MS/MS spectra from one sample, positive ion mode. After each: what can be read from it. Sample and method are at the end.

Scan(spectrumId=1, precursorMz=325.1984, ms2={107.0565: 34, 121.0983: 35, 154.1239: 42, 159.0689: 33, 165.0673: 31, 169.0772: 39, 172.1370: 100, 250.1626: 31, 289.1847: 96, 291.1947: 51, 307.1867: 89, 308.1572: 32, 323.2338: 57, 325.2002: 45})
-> Best ion formula, uncertain: C18H29O5+. A better scan would help confirm this. Much of the strong signal is not assigned to this ion. Retention time: 238 s.

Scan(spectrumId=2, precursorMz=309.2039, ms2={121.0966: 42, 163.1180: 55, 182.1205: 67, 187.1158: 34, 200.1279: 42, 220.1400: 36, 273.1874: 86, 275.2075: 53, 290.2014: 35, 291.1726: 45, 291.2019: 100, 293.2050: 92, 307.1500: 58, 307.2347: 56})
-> Best ion formula, uncertain: C18H29O4+. A better scan would help confirm this. Retention time: 235 s.

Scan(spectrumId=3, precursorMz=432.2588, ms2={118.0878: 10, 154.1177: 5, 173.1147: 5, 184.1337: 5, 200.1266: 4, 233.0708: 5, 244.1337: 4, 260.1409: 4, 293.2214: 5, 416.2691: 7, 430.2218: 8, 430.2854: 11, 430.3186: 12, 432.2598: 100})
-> Small ions: 118.0878 C5H12NO2+. Retention time: 235 s.

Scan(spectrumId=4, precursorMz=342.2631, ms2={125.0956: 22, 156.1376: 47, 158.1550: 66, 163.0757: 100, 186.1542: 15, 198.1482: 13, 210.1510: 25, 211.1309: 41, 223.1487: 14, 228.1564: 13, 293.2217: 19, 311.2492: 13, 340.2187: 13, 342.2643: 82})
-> Candidate ion formulas, none certain: C19H36NO4+, score 0.68. If C19H36NO4+: peaks explained: 211.1309 C12H19O3+, 210.1510 C12H20NO2+, 198.1482 C11H20NO2+, 163.0757 C10H11O2+, 158.1550 C9H20NO+, 156.1376 C9H18NO+, 125.0956 C8H13O+. Retention time: 239 s.

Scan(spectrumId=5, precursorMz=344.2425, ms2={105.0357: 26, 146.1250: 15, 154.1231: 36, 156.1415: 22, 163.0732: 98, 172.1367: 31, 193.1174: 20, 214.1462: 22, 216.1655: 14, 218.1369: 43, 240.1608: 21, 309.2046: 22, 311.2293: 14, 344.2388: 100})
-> Precursor loses H2O + NH3 to 309.2046. Retention time: 232 s.

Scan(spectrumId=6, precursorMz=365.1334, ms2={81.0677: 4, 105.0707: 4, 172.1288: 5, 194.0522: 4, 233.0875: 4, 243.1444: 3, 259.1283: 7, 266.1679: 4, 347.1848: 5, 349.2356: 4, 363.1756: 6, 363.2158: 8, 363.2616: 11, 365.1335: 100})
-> Best ion formula, uncertain: C20H22NaO5+. This ion alone may not settle the call. Retention time: 234 s.

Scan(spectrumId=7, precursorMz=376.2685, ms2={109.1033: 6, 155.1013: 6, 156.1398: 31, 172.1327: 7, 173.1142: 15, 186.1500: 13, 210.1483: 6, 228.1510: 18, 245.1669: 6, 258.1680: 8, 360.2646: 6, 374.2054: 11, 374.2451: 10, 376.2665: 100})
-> Small ions: 156.1398 C9H18NO+. Retention time: 233 s.

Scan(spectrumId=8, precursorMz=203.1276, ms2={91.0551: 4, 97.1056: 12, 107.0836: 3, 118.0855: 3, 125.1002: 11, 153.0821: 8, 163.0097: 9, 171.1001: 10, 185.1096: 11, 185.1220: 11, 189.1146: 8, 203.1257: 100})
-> Ion formula C10H19O4+; adduct and structure open. A better scan would help confirm this. Retention time: 233 s.

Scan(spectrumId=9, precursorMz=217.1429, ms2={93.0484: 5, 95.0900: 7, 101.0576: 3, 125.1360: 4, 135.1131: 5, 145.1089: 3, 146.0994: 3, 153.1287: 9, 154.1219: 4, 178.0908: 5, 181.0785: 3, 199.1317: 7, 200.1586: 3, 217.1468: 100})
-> Precursor loses H2O to 199.1317, CH2O2 + H2O to 153.1287. Retention time: 233 s.

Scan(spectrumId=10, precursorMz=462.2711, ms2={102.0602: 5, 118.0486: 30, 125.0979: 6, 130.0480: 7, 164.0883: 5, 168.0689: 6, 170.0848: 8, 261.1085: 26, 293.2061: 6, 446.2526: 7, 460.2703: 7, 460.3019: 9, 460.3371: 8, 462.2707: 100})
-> Small ions: 125.0979 C8H13O+, 118.0486 C4H8NO3+. Retention time: 240 s.

Scan(spectrumId=11, precursorMz=273.1687, ms2={97.0974: 8, 127.0645: 8, 137.1307: 9, 159.1187: (19, "C12H15+"), 177.1261: (25, "C12H17O+ (C2H8O4 lost)"), 195.1314: 24, 213.0822: 9, 213.1489: (100, "C12H21O3+ (C2H4O2 lost)"), 219.1393: (18, "C14H19O2+ (3 H2O lost)"), 237.1512: (60, "C14H21O3+ (2 H2O lost)"), 238.1510: 14, 255.1586: (52, "C14H23O4+ (H2O lost)"), 256.1476: 8, 256.1664: 9})
-> Best ion formula, uncertain: C14H25O5+. Retention time: 238 s.

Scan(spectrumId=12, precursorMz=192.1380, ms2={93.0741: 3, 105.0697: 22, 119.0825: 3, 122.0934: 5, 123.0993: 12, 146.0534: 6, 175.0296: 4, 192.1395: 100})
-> Best ion formula, uncertain: C12H18NO+. Retention time: 232 s.

Scan(spectrumId=13, precursorMz=430.3161, ms2={100.0762: (25, "C5H10NO+"), 116.0469: 11, 116.0712: (89, "C5H10NO2+"), 118.0864: (73, "C5H12NO2+"), 189.1159: 10, 277.2167: 35, 312.2170: (10, "C17H30NO4+"), 394.3029: 16, 410.2743: 11, 411.2910: 15, 412.3046: (49, "C23H42NO5+ (H2O lost)"), 428.1852: 11, 428.2984: 42, 430.3154: (100, "C23H44NO6+ (precursor)")})
-> Best ion formula, uncertain: C23H44NO6+. Retention time: 232 s.

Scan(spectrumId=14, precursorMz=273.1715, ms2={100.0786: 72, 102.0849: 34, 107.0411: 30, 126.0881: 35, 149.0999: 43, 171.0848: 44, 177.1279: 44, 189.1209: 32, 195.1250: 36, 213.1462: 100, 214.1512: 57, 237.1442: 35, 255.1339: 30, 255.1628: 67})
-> Best ion formula, uncertain: C14H25O5+. A better scan would help confirm this. Much of the strong signal is not assigned to this ion. Retention time: 239 s.

Scan(spectrumId=15, precursorMz=315.1239, ms2={91.0526: (6, "C7H7+"), 105.0353: (9, "C7H5O+ benzoyl"), 125.0616: 5, 125.1024: 5, 149.0609: (100, "C9H9O2+ (piece *CCOC(=O)c1ccccc1)"), 150.0642: 7, 153.0929: (6, "C9H13O2+"), 186.1467: 6, 195.1432: 4, 196.1303: 11, 214.1431: 5, 270.2162: 5, 284.2278: 5, 296.2281: 5})
-> [M+H]+ of C18H18O5, probably Diethylene glycol dibenzoate, O=C(OCCOCCOC(=O)c1ccccc1)c1ccccc1. A better scan would help confirm this. Retention time: 235 s.
Ranked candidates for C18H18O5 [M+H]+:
Diethylene glycol dibenzoate, O=C(OCCOCCOC(=O)c1ccccc1)c1ccccc1: 0.83
other: 0.17

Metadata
Organism or sample type: Homo sapiens
Acquired on: maXis
Extract: 80% methanol
Method: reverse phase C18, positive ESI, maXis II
Material: skin swab
Treatment: decomposition of donor body outdoors
Clinical group: deceased
Title: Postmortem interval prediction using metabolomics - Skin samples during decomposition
